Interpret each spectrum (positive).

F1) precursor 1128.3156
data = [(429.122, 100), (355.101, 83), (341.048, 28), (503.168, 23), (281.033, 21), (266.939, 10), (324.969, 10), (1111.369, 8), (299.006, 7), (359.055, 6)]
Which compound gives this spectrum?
Likely siloxane background ion. A better scan would help confirm this. Retention time: 69.2 min.

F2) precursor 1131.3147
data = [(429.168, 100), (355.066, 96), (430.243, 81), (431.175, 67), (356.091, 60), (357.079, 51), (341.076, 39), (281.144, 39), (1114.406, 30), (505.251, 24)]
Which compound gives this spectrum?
Likely siloxane background ion. A better scan would help confirm this. Retention time: 69.3 min.

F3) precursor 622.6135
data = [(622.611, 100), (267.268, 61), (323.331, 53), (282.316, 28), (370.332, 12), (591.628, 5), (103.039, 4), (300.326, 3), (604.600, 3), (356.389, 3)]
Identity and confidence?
Ion formula probably C40H80NO3+. A better scan would help confirm this. Retention time: 69.3 min.
Peaks: 103.039 C4H7O3+ | 267.268 C18H35O+ | 282.316 C19H40N+ | 300.326 C19H42NO+ | 323.331 C22H43O+ | 356.389 C23H50NO+ | 370.332 C22H44NO3+ | 604.600 C40H78NO2+ (loss of H2O) | 622.611 C40H80NO3+ (precursor)

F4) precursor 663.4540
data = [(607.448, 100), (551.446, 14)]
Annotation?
Ion formula C42H64O4P+; adduct and structure open. A better scan would help confirm this. Some main peaks are unassigned, so the spectrum may be mixed. Retention time: 69.6 min.

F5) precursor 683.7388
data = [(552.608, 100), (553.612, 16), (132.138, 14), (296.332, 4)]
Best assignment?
Likely inorganic or metal-containing ion. Retention time: 69.8 min.

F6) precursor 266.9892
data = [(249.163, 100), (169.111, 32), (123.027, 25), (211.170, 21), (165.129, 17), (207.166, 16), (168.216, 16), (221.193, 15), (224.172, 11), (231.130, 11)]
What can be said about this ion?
Likely inorganic or metal-containing ion. A better scan would help confirm this. Retention time: 69.9 min.

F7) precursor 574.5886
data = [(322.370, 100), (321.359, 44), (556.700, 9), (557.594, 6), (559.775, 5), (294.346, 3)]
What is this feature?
Ion formula probably C37H77NNaO+. This ion alone may not settle the call. Retention time: 69.9 min.

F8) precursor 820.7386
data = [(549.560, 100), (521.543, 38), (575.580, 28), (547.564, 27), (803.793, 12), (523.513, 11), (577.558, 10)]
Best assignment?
Ion formula C51H98NO6+; adduct and structure open. A better scan would help confirm this. Retention time: 70.0 min.

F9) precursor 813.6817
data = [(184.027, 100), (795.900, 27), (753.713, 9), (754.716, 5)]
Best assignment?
Ion formula probably C47H94N2O6P+. A better scan would help confirm this. Retention time: 70.1 min.

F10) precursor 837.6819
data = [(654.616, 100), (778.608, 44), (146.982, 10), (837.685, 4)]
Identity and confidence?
Likely the lipid SM 42:1;O2 (C47H95N2O6P, [M+Na]+). Retention time: 70.1 min.
Peaks: 146.982 C2H5NaO4P+ | 778.608 C44H86NNaO6P+ (loss of C3H9N) | 837.685 C47H95N2NaO6P+ (precursor)

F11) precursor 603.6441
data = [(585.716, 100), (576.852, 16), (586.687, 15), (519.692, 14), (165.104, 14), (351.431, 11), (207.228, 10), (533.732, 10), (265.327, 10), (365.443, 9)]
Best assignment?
Ion formula probably C42H83O+. A better scan would help confirm this. Some main peaks are unassigned, so the spectrum may be mixed. Retention time: 70.2 min.

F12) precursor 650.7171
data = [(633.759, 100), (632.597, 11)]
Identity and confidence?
Likely inorganic or metal-containing ion. A better scan would help confirm this. Retention time: 70.4 min.

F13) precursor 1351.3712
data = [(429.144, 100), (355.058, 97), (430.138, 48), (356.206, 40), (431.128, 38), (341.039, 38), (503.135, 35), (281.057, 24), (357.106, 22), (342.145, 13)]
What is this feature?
Likely siloxane background ion. A better scan would help confirm this. Retention time: 70.6 min.

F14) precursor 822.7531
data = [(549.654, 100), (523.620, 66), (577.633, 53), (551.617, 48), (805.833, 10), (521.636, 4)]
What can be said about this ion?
Ion formula probably C51H100NO6+. Retention time: 70.7 min.

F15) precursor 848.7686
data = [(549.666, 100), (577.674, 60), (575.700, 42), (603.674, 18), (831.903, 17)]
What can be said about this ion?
Ion formula probably C53H102NO6+. A better scan would help confirm this. Retention time: 70.7 min.

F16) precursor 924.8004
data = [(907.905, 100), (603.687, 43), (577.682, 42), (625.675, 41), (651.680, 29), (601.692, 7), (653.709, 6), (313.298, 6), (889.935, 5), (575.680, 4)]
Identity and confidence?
Ion formula probably C59H106NO6+. Retention time: 70.8 min.

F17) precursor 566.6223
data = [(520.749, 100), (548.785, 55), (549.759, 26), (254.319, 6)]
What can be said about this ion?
Ion formula C38H80NO+; adduct and structure open. A better scan would help confirm this. Retention time: 70.9 min.

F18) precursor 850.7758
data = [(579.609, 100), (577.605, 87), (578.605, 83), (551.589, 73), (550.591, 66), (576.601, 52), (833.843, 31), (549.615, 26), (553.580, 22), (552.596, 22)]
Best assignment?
Ion formula probably C53H102NO6+. The selected precursor is its M+2 isotope peak. Retention time: 70.9 min.

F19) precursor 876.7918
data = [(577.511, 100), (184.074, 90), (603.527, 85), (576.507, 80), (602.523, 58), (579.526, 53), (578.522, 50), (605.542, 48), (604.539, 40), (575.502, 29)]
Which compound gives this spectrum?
No formula scored well. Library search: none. Retention time: 71.0 min.

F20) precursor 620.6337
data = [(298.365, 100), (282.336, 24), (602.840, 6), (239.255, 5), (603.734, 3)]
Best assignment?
Ion formula C41H82NO2+; adduct and structure open. A better scan would help confirm this. Some main peaks are unassigned, so the spectrum may be mixed. Retention time: 71.1 min.

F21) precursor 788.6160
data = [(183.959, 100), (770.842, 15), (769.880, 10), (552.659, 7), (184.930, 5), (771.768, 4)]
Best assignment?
Ion formula probably C44H87NO8P+. Some main peaks are unassigned, so the spectrum may be mixed. Retention time: 71.2 min.

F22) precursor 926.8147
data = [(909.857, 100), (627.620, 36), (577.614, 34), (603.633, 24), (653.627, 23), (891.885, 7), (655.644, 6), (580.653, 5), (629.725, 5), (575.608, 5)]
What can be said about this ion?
Ion formula probably C59H108NO6+. Retention time: 71.3 min.

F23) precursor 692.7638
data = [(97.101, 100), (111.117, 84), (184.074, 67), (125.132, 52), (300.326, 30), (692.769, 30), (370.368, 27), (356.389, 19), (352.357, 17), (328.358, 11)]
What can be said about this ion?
Fragments with one fitting formula: 125.132 C9H17+, 111.117 C8H15+, 97.101 C7H13+. No formula scored well. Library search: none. Retention time: 71.4 min.

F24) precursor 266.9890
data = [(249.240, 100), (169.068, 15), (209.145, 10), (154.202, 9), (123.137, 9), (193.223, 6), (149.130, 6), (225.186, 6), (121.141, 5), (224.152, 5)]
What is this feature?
Likely inorganic or metal-containing ion. A better scan would help confirm this. Retention time: 71.5 min.

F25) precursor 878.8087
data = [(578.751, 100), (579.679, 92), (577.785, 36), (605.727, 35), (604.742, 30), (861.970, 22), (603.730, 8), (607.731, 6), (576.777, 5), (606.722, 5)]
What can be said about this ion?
Ion formula probably C55H106NO6+. The selected precursor is its M+2 isotope peak. Retention time: 71.5 min.

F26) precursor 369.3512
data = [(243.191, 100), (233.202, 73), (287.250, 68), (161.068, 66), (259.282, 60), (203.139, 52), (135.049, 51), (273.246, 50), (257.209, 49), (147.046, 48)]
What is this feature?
Ion formula C27H45+; adduct and structure open. A better scan would help confirm this. Some main peaks are unassigned, so the spectrum may be mixed. Retention time: 71.6 min.

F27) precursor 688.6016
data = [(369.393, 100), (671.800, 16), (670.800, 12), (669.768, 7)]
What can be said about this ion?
Ion formula probably C47H78NO2+. A better scan would help confirm this. Retention time: 71.7 min.

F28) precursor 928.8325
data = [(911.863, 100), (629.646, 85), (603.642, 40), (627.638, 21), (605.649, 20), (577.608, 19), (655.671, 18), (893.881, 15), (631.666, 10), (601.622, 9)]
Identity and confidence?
Ion formula probably C59H110NO6+. Retention time: 71.8 min.

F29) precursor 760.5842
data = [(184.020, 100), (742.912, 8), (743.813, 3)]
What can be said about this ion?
Ion formula C42H83NO8P+; adduct and structure open. A better scan would help confirm this. Retention time: 71.9 min.

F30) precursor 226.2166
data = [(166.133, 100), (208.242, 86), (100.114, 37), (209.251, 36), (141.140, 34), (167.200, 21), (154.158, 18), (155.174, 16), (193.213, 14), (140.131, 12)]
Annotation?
Ion formula probably C14H28NO+. A better scan would help confirm this. Some main peaks are unassigned, so the spectrum may be mixed. Retention time: 71.9 min.

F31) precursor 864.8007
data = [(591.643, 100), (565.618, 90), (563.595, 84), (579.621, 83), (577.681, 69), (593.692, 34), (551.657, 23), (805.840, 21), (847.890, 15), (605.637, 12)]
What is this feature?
Ion formula probably C54H106NO6+. Retention time: 72.0 min.

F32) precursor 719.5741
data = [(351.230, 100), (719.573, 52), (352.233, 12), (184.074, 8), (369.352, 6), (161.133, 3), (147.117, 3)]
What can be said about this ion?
Likely the lipid CE 22:6 (C49H76O2, [M+Na]+). Retention time: 72.0 min.
Peaks: 351.230 C22H32NaO2+ | 369.352 C27H45+ | 719.573 C49H76NaO2+ (precursor)

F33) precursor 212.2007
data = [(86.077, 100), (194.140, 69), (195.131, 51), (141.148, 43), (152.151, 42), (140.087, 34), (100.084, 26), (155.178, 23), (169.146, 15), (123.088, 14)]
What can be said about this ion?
Ion formula probably C13H26NO+. Some main peaks are unassigned, so the spectrum may be mixed. Retention time: 72.1 min.

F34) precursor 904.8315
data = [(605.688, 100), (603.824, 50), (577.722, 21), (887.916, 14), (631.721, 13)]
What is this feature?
Ion formula probably C57H110NO6+. Retention time: 72.2 min.

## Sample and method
Sample origin: Homo sapiens
Instrument: LTQ Orbitrap Velos
Study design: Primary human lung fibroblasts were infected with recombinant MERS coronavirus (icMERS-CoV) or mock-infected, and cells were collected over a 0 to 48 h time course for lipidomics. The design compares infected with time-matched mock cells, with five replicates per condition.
Treatment: mock infection (no virus)
Time: 36 h
Method: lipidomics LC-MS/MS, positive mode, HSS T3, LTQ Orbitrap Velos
Material: primary lung fibroblasts
Dataset: Primary human fibroblasts lipidome response to an icMERS coronavirus
Tags: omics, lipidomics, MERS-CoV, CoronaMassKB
